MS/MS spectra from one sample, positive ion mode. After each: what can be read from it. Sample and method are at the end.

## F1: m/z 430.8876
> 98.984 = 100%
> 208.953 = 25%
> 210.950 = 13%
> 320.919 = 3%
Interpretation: Likely inorganic or metal-containing ion. Estimated probability 0.80. Retention 4 s.

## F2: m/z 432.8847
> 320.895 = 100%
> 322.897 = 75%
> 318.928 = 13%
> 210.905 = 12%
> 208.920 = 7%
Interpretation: Likely inorganic or metal-containing ion. This scan alone may not settle the call. Estimated probability 0.77. Retention 6 s.

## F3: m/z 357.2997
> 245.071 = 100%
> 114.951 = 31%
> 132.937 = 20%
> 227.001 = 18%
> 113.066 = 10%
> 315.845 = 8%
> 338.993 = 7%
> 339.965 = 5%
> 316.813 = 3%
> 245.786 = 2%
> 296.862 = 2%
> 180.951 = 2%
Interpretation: Ion formula C21H41O4+; adduct and structure open. This scan alone may not settle the call. Some main peaks are unassigned, so the spectrum may be mixed. Retention 7 s.

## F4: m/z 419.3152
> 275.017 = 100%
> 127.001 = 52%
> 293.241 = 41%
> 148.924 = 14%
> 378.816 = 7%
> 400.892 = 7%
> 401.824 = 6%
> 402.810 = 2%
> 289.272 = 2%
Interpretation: Ion formula probably C26H43O4+. This scan alone may not settle the call. Some main peaks are unassigned, so the spectrum may be mixed. Retention 11 s.

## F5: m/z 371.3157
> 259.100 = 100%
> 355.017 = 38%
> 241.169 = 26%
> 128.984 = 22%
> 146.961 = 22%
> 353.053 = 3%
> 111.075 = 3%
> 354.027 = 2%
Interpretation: Ion formula C22H43O4+; adduct and structure open. This scan alone may not settle the call. Some main peaks are unassigned, so the spectrum may be mixed. Retention 13 s.

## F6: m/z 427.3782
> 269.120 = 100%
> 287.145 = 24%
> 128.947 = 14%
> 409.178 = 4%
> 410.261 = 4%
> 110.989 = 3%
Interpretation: Ion formula C26H51O4+; adduct and structure open. This scan alone may not settle the call. Some main peaks are unassigned, so the spectrum may be mixed. Retention 16 s.

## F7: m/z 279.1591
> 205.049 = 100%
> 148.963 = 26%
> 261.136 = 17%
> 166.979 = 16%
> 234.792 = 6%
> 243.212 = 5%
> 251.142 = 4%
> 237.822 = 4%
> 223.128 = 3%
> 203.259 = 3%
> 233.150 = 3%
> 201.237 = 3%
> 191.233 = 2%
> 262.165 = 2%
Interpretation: Ion formula C16H23O4+; adduct and structure open. This scan alone may not settle the call. Some main peaks are unassigned, so the spectrum may be mixed. Retention 19 s.

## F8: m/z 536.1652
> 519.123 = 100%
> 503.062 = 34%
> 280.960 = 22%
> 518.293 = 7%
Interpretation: Likely siloxane background ion. This scan alone may not settle the call. Estimated probability 0.93. Retention 23 s.

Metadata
Organism: Homo sapiens
Mass spectrometer: LTQ Orbitrap Velos
Study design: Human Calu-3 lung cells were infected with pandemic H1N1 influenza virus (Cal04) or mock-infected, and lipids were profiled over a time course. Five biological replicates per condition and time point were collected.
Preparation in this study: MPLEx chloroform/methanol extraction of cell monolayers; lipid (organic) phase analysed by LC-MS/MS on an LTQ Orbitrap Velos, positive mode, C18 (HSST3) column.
Sample metadata: method: lipidomics LC-MS/MS, positive mode, C18 column, LTQ Orbitrap Velos; extract: MPLEx chloroform/methanol, organic phase (lipids); material: cultured lung cells, lipid extract; strain: Calu-3; time: 36 h; treatment: mock infection
Data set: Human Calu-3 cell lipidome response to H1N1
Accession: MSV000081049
